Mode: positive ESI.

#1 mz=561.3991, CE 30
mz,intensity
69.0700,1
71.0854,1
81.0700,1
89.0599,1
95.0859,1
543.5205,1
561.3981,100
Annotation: Tentatively Octaethylene glycol monododecyl ether, CCCCCCCCCCCCOCCOCCOCCOCCOCCOCCOCCOCCO or a related isomer (C28H58O9, [M+Na]+). Class: Organooxygen compounds. This ion alone may not settle the call. Elutes at 7.2 min.

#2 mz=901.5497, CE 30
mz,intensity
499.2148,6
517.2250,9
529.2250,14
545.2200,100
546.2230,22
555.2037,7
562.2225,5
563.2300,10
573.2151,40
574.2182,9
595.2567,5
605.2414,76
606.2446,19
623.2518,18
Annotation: C55H73N4O7+; most likely C55H72N4O7 as [M+H]+. No structure assigned. Elutes at 7.2 min.
Chance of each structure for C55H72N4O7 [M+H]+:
C=Cc1c(C)c2cc3nc(c4c5[nH]c(cc6nc(cc1[nH]2)C(C=O)=C6CC)c(C)c5C(=O)C4(O)C(=O)OC)C(CCC(=O)OCC=C(C)CCCC(C)CCCC(C)CCCC(C)C)C3C: 30%
other: 70%

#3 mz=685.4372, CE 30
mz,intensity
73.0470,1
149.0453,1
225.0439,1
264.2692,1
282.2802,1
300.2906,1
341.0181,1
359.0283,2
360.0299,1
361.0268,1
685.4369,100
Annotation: Reads as siloxane background ion. Elutes at 7.2 min.

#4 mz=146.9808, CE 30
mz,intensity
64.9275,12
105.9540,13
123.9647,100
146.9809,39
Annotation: Probably not a sample metabolite as such: magnesium adduct ion, MgC2H4N2O2Cl+. Elutes at 7.2 min.

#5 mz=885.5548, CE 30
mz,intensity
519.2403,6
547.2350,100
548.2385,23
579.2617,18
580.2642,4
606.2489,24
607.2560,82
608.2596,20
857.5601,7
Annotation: C55H73N4O6+; most likely C55H72N4O6 as [M+H]+. No structure assigned. Class: Tetrapyrroles and derivatives. Elutes at 7.2 min.
Chance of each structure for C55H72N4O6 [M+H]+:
C=CC1=C(C)C2=NC1=CC1=NC(=C(CC)C1=CO)C=c1[nH]c3c(c1C)C(=O)C(C(=O)OC)C=3C1=NC(=C2)C(C)C1CCC(=O)OCC=C(C)CCCC(C)CCCC(C)CCCC(C)C: 30%
C=CC1=C(C)C2=NC1=CC1=NC(=CC3=NC4=C(C5=NC(=C2)C(C)C5CCC(=O)OCC=C(C)CCCC(C)CCCC(C)CCCC(C)C)C(O)(C(=O)OC)C(=O)C4=C3C)C(CC)=C1C: 7%
C=CC1=C2C=C3N=C(C=c4[nH]c5c(c4C)C(=O)C(C(=O)OC)C=5C4=NC(=CC(=N2)C1=CO)C(C)C4CCC(=O)OCC=C(C)CCCC(C)CCCC(C)CCCC(C)C)C(CC)=C3C: 4%
other: 59%

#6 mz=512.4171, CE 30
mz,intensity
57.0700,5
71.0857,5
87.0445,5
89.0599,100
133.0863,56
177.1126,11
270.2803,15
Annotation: Tentatively Dodecylheptaglycol, CCCCCCCCCCCCOCCOCCOCCOCCOCCOCCOCCO or a related isomer (C26H54O8, [M+NH4]+). Elutes at 7.2 min.
Chance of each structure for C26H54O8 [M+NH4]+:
Dodecylheptaglycol, CCCCCCCCCCCCOCCOCCOCCOCCOCCOCCOCCO: 66%
other: 34%

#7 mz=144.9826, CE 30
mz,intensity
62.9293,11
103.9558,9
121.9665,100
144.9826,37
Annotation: Reads as inorganic or metal-containing ion. Elutes at 7.2 min.

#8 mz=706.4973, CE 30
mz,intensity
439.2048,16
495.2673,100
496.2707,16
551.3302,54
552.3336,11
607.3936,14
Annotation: Tentative formulas, best first: C44H69NO4P+ 0.16. Elutes at 7.2 min.

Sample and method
Sample origin: Acinetobacter johnsonii
Acquired on: Thermo Orbitrap Exploris 120
Treatment: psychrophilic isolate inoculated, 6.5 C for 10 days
Method: positive ion mode
Material: sterilized milk culture
Strain: isolate F22
Group: psychrophile
Run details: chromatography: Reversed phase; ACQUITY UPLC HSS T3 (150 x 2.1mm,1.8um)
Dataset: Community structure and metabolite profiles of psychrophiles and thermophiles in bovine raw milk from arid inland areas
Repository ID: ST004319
